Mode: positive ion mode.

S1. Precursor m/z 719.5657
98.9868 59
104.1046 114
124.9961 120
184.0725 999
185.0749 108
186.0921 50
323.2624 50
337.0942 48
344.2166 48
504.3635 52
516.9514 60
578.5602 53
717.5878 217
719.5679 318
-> Ion formula probably C39H80N2O7P+. This scan alone may not settle the call. (p = 0.69). Observed at 738 s.
Assigned peaks: 719.5679 C39H80N2O7P+ precursor; 186.0921 C12H12NO+; 184.0725 C5H15NO4P+; 124.9961 C4HN2O3+

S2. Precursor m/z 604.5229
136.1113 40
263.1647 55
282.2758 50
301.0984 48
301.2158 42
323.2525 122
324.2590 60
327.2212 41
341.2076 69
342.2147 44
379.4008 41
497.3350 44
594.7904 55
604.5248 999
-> Ion formula probably C36H71NNaO4+. Another ion of the same compound would help confirm this. Observed at 742 s.

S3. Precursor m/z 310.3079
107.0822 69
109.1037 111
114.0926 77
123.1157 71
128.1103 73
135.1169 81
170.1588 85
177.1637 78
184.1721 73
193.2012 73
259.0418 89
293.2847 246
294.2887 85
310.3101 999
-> Ion formula probably C20H40NO+. This scan alone may not settle the call. Observed at 754 s.

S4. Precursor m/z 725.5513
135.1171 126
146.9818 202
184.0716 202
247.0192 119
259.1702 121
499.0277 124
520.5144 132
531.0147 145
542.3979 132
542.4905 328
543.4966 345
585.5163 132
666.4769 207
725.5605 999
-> Precursor loses C3H9N to 666.4769. Small ions: 135.1171 C10H15+. No confident formula. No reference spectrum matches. Observed at 756 s.

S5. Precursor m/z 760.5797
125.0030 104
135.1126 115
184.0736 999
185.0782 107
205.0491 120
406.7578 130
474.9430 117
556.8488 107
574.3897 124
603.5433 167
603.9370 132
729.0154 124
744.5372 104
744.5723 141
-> A weak lead: PC 34:1, C42H82NO8P, [M+H]+. This scan alone may not settle the call. (p = 0.64). Observed at 760 s.
Assigned peaks: 603.5433 C36H76O4P+; 574.3897 C30H57NO7P+

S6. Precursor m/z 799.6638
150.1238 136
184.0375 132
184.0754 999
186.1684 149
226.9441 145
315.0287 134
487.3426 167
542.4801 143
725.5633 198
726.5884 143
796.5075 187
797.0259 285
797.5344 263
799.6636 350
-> Ion formula probably C46H92N2O6P+. This scan alone may not settle the call. Observed at 766 s.

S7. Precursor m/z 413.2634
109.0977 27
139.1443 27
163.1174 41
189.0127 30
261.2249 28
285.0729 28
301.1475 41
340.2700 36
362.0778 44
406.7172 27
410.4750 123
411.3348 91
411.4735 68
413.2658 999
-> Ion formula probably C24H38NaO4+. This scan alone may not settle the call. Observed at 796 s.

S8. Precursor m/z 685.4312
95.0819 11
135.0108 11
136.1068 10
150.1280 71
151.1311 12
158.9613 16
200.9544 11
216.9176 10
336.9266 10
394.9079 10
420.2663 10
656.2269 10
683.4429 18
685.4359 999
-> Ion formula probably C42H63NaO4P+. Another ion of the same compound would help confirm this. Observed at 806 s.

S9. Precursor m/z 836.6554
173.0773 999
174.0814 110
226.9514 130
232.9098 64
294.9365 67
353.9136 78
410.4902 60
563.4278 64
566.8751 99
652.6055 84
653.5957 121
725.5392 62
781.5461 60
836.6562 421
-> A weak lead: HexCer 41:1;O3, C47H91NO9, [M+Na]+. Another ion of the same compound would help confirm this. (p = 0.64). Observed at 820 s.
Assigned peaks: 836.6562 C47H91NNaO9+ precursor; 563.4278 C32H60NaO6+; 173.0773 C6H14NaO4+

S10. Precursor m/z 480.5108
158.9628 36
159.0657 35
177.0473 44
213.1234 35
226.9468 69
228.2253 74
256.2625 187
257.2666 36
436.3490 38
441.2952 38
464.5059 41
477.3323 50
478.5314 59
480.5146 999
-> Ion formula probably C32H66NO+. This scan alone may not settle the call. Observed at 822 s.

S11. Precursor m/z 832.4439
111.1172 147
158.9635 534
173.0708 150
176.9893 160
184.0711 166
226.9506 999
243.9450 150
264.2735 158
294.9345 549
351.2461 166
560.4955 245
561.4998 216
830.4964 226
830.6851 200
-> Small ions: 111.1172 C8H15+. No confident formula. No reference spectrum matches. Observed at 829 s.

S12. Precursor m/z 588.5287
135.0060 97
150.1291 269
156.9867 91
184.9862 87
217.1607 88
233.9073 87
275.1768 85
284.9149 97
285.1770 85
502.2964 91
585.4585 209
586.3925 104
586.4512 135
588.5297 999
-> Ion formula probably C36H71NNaO3+. Another ion of the same compound would help confirm this. Observed at 833 s.

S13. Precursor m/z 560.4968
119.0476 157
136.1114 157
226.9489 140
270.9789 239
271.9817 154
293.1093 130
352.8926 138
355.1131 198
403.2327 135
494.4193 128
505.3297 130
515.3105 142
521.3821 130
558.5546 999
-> Ion formula probably C34H67NNaO3+. Another ion of the same compound would help confirm this. Some main peaks are unassigned, so the spectrum may be mixed. Observed at 836 s.

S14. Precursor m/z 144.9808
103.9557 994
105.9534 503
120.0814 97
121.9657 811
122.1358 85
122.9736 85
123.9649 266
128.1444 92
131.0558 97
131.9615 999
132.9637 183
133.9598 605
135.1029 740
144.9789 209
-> Reads as inorganic or metal-containing ion. (p = 0.80). Observed at 854 s.

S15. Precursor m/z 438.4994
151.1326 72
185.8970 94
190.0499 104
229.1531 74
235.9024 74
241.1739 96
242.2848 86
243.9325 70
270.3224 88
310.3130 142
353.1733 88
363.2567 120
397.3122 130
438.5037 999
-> Ion formula probably C30H64N+. This scan alone may not settle the call. Observed at 863 s.

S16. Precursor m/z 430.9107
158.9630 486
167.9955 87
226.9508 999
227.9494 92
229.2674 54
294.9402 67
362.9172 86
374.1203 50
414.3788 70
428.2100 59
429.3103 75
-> Reads as inorganic or metal-containing ion. (p = 0.80). Observed at 865 s.

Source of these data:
Species: Fusobacterium nucleatum
Mass spectrometer: maXis
Material: biofilm extract
Title: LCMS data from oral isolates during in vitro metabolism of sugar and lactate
